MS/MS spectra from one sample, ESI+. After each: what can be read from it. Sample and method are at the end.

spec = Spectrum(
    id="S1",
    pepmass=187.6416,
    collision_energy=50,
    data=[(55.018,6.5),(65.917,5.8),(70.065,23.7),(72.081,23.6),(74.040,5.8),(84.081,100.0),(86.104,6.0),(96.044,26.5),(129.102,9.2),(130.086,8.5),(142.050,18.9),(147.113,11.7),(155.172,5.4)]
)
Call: Not annotated. Eluted at 16.2 min.

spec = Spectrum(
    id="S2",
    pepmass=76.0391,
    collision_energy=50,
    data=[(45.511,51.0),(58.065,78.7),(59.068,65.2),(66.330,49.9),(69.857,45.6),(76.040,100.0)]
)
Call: Best ion formula, uncertain: C2H6NO2+. Some main peaks are unassigned, so the spectrum may be mixed. Eluted at 16.2 min.

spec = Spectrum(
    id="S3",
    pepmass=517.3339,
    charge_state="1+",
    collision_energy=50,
    data=[(58.558,3.9),(76.137,3.9),(84.081,100.0,"C5H10N+"),(86.096,7.0,"C5H12N+"),(129.102,26.6,"C6H13N2O+"),(161.330,4.0),(228.399,8.3),(228.430,18.7),(335.484,3.6)]
)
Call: Likely formula C23H44N6O7 ([M+H]+, ion C23H45N6O7+). Likely class: Polypeptides. Eluted at 16.2 min.
Candidates for C23H44N6O7 [M+H]+, with the chance of each: CCC(C)C(NC(=O)C(CCCCN)NC(=O)C(N)CCCCN)C(=O)NC(CCC(=O)O)C(=O)O (in silico): 0.06; CC(C)CC(NC(=O)C(CCCCN)NC(=O)C(N)CCCCN)C(=O)NC(CCC(=O)O)C(=O)O (in silico): 0.04; something else: 0.90

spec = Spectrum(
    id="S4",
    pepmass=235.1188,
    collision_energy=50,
    data=[(70.065,51.7,"C4H8N+"),(101.043,23.5),(110.071,100.0,"C5H8N3+"),(143.054,18.1),(147.048,18.0),(235.119,67.4,"C11H15N4O2+ (precursor)")]
)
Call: Tentatively Cyclo(his-pro), O=C1C(Cc2cnc[nH]2)N=C(O)C2CCCN12 (C11H14N4O2, [M+H]+). Likely class: Carboxylic acids and derivatives. The spectrum may be mixed. Eluted at 16.2 min.
Candidates for C11H14N4O2 [M+H]+, with the chance of each: Cyclo(his-pro), O=C1C(Cc2cnc[nH]2)N=C(O)C2CCCN12: 0.63; something else: 0.37

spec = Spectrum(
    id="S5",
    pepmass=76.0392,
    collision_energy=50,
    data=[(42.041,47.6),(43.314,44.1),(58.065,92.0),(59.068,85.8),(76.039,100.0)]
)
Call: Best ion formula, uncertain: C2H6NO2+. Some main peaks are unassigned, so the spectrum may be mixed. Eluted at 16.1 min.

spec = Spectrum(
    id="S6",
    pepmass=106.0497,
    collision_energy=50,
    data=[(47.223,10.2),(60.044,100.0,"C2H6NO+ loss of CH2O2"),(76.553,9.1),(94.776,12.3),(106.050,10.2,"C3H8NO3+ (precursor)")]
)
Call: Likely formula C3H7NO3 ([M+H]+, ion C3H8NO3+). Likely class: Carboxylic acids and derivatives. This scan alone may not settle the call. Eluted at 16.1 min.
Candidates for C3H7NO3 [M+H]+, with the chance of each: SERINE, NC(CO)C(=O)O: 0.31; something else: 0.69

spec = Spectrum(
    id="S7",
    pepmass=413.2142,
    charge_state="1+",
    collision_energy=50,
    data=[(70.065,5.6,"C4H8N+"),(71.893,5.1),(83.060,8.3,"C4H7N2+"),(84.081,20.8,"C5H10N+"),(93.045,7.3,"C5H5N2+"),(110.071,100.0,"C5H8N3+"),(129.103,5.9,"C6H13N2O+"),(239.113,8.4,"C10H15N4O3+"),(311.126,5.7,"C15H15N6O2+"),(407.322,6.1)]
)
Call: [M+H]+ of C17H28N6O6; a weak lead is NCCCCC(NC(=O)C(N)Cc1cnc[nH]1)C(=O)NC(CCC(=O)O)C(=O)O or something close to it. Likely class: Polypeptides. Eluted at 16.2 min.
Candidates for C17H28N6O6 [M+H]+, with the chance of each: NCCCCC(NC(=O)C(N)Cc1cnc[nH]1)C(=O)NC(CCC(=O)O)C(=O)O: 0.59; something else: 0.41

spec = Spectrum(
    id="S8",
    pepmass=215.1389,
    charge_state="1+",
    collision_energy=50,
    data=[(70.065,100.0,"C4H8N+")]
)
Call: Likely H-Pro-Val-OH, CC(C)C(NC(=O)C1CCCN1)C(=O)O or a close isomer (C10H18N2O3, [M+H]+). Likely class: Carboxylic acids and derivatives. Eluted at 16.2 min.
Candidates for C10H18N2O3 [M+H]+, with the chance of each: H-Pro-Val-OH, CC(C)C(NC(=O)C1CCCN1)C(=O)O: 0.78; something else: 0.22

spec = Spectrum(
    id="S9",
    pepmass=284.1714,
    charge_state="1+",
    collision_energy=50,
    data=[(83.060,10.0,"C4H7N2+"),(84.081,12.3,"C5H10N+"),(93.045,5.9,"C5H5N2+"),(110.071,100.0,"C5H8N3+"),(156.077,7.5,"C6H10N3O2+")]
)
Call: [M+H]+ of C12H21N5O3; a weak lead is Histidinyl-Lysine, NCCCCC(NC(=O)C(N)Cc1c[nH]cn1)C(=O)O or something close to it. Likely class: Carboxylic acids and derivatives. Eluted at 16.2 min.
Candidates for C12H21N5O3 [M+H]+, with the chance of each: Histidinyl-Lysine, NCCCCC(NC(=O)C(N)Cc1c[nH]cn1)C(=O)O: 0.33; lysylhistidine, NCCCCC(N)C(=O)NC(Cc1cnc[nH]1)C(=O)O: 0.14; something else: 0.53

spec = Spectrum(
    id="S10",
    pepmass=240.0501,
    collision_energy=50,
    data=[(84.081,18.2),(136.039,24.8,"C7H6NO2+"),(154.050,45.0,"C7H8NO3+ loss of C3H2O3"),(196.061,17.6,"C9H10NO4+ loss of CO2"),(240.049,100.0,"C10H10NO6+ (precursor)")]
)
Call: Likely formula C10H9NO6 ([M+H]+, ion C10H10NO6+). Eluted at 16.2 min.
Candidates for C10H9NO6 [M+H]+, with the chance of each: 3-[(4-nitrophenyl)methoxy]-3-oxopropanoic acid, O=C(O)CC(=O)OCc1ccc([N+](=O)[O-])cc1: 0.09; O=C(O)CC(=O)Nc1ccc(O)c(C(=O)O)c1 (in silico): 0.04; something else: 0.87

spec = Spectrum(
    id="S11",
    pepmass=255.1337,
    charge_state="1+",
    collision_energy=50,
    data=[(70.065,8.8,"C4H8N+"),(84.081,100.0,"C5H10N+"),(110.071,8.7),(126.055,31.8,"C6H8NO2+"),(130.086,12.9,"C6H12NO2+"),(255.134,10.4,"C12H19N2O4+ (precursor)")]
)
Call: Best ion formula, uncertain: C12H19N2O4+. Likely class: Carboxylic acids and derivatives. Eluted at 16.1 min.
Candidates, with the chance of each: Pyridosine, Cc1cc(=O)c(O)cn1CCCCC(N)C(=O)O as [M+H]+: 0.37; Cc1c(O)c(=O)ccn1CCCCC(N)C(=O)O as [M+H]+: 0.04; NC(CCCC[n+]1ccc(CO)c(O)c1)C(=O)O as [M]+: 0.03; something else: 0.56

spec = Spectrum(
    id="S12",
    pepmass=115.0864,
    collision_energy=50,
    data=[(70.065,100.0,"C4H8N+ loss of CH3NO"),(115.086,11.2,"C5H11N2O+ (precursor)")]
)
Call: The ion is C5H11N2O+. Likely class: Carboxylic acids and derivatives. Eluted at 16.1 min.
Candidates, with the chance of each: 3-aminopiperidin-2-one, NC1CCCNC1=O as [M+H]+: 0.27; Ornithine, NCCCC(N)C(=O)O as [M+H-H2O]+: 0.27; prolinamide, NC(=O)C1CCCN1 as [M+H]+: 0.07; something else: 0.39

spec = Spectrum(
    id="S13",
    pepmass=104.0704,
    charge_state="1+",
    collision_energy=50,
    data=[(45.033,3.8),(56.049,100.0,"C3H6N+ loss of CH4O2"),(57.033,8.6,"C3H5O+ loss of CH5NO"),(58.065,7.5,"C3H8N+ loss of CH2O2"),(61.011,52.9),(74.060,4.6,"C3H8NO+ loss of CH2O"),(87.044,6.7,"C4H7O2+ loss of NH3"),(104.071,7.5,"C4H10NO2+ (precursor)")]
)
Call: Likely formula C4H9NO2 ([M+H]+, ion C4H10NO2+). Eluted at 16.2 min.
Candidates for C4H9NO2 [M+H]+, with the chance of each: (3-aminooxetan-3-yl)methanol, NC1(CO)COC1: 0.11; something else: 0.89

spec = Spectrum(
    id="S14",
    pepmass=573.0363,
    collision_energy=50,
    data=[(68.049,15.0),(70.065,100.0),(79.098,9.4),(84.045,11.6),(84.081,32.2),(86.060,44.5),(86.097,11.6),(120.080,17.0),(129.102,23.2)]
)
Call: Low-mass fragments fit 129.102 C6H13N2O+, 86.097 C5H12N+, 86.060 C4H8NO+, 84.081 C5H10N+, 84.045 C4H6NO+, 70.065 C4H8N+, 68.049 C4H6N+. Often a marker: 84.081 (lysine or pipecolate immonium), 70.065 (proline immonium); isomers are possible. The spectrum may be mixed. Eluted at 16.2 min.

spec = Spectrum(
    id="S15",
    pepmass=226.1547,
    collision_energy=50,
    data=[(62.056,20.5),(70.065,77.2,"C4H8N+"),(84.045,21.8,"C4H6NO+"),(84.081,28.4,"C5H10N+"),(114.853,17.2),(119.061,29.3,"C7H7N2+"),(122.072,23.0,"C6H8N3+"),(124.088,18.0),(125.071,85.0,"C6H9N2O+"),(126.864,19.7),(134.071,30.8),(136.087,23.2,"C7H10N3+ loss of C4H10O2"),(147.056,21.7),(154.073,29.8,"C7H10N2O2+•"),(158.857,18.3),(164.082,34.9,"C8H10N3O+ loss of C3H10O"),(180.077,34.1),(204.877,17.4),(209.129,100.0,"C11H17N2O2+ loss of NH3")]
)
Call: Best ion formula, uncertain: C11H20N3O2+. The spectrum may be mixed. Eluted at 16.1 min.

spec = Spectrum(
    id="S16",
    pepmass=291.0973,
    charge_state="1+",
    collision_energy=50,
    data=[(70.065,31.2,"C4H8N+"),(98.097,100.0),(130.064,14.5,"C9H8N+"),(158.060,38.4,"C10H8NO+"),(160.076,38.8,"C10H10NO+"),(205.064,15.0)]
)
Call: Best ion formula, uncertain: C14H15N2O5+. Eluted at 16.1 min.

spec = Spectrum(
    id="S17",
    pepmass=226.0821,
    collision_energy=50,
    data=[(70.065,71.5,"C4H8N+"),(84.081,30.4,"C5H10N+"),(102.996,17.0),(106.906,14.0),(119.061,29.6,"C7H7N2+"),(125.071,61.0,"C6H9N2O+"),(131.109,15.9),(134.071,37.3,"C7H8N3+ loss of C2H4O4"),(136.086,19.7,"C7H10N3+ loss of C2H2O4"),(147.055,24.4,"C8H7N2O+ loss of CH5NO3"),(164.082,32.2,"C8H10N3O+ loss of CH2O3"),(179.950,14.3),(180.077,41.9,"C8H10N3O2+ loss of CH2O2"),(193.088,15.0),(209.129,100.0)]
)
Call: Likely formula C9H11N3O4 ([M+H]+, ion C9H12N3O4+). The spectrum may be mixed. Eluted at 16.1 min.
Candidates for C9H11N3O4 [M+H]+, with the chance of each: 3-[(3S)-3-amino-3-carboxypropyl]pyrazine-2-carboxylic acid, NC(CCc1nccnc1C(=O)O)C(=O)O: 0.09; 2-[5-(2-aminoethyl)-1H-imidazol-2-yl]but-2-enedioic acid, NCCc1cnc(C(=CC(=O)O)C(=O)O)[nH]1: 0.03; something else: 0.88

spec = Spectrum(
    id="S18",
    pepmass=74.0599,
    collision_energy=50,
    data=[(41.393,3.2),(45.287,4.0),(46.065,4.5,"C2H8N+ loss of CO"),(48.324,3.4),(48.496,3.5),(56.049,75.8,"C3H6N+ loss of H2O"),(57.033,39.7,"C3H5O+ loss of NH3"),(66.111,3.6),(74.060,100.0,"C3H8NO+ (precursor)")]
)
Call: Likely formula C3H7NO ([M+H]+, ion C3H8NO+). Eluted at 16.2 min.
Candidates for C3H7NO [M+H]+, with the chance of each: Aminoacetone, CC(=O)CN: 0.39; Propanamide, CCC(N)=O: 0.09; 2-aminoprop-2-en-1-ol, C=C(N)CO: 0.03; something else: 0.49

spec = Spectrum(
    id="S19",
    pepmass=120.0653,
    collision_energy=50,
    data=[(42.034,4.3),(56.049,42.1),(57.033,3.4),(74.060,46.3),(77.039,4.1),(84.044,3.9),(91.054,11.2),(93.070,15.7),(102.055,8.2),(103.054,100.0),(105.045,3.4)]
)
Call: The ion is C4H10NO3+. Eluted at 16.1 min.

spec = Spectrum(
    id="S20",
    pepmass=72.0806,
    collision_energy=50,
    data=[(55.054,88.3,"C4H7+ loss of NH3"),(57.057,10.3),(72.081,100.0,"C4H10N+ (precursor)")]
)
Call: The ion is C4H10N+. May be an in-source fragment. Eluted at 16.2 min.

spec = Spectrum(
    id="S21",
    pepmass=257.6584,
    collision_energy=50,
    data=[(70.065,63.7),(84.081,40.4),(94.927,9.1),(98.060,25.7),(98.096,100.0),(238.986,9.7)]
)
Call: Not annotated. The spectrum may be mixed. Eluted at 16.2 min.

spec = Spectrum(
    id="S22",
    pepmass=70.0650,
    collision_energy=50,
    data=[(43.054,1.4,"C3H7+ loss of HCN"),(68.049,0.7),(70.065,100.0,"C4H8N+ (precursor)")]
)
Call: The ion is C4H8N+. Eluted at 16.2 min.

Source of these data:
Organism or sample type: Escherichia coli
Mass spectrometer: Thermo Orbitrap Exploris 240
Dose: 4x MIC
Time: 2 h
Strain: clinical isolate
Material: culture supernatant
Study: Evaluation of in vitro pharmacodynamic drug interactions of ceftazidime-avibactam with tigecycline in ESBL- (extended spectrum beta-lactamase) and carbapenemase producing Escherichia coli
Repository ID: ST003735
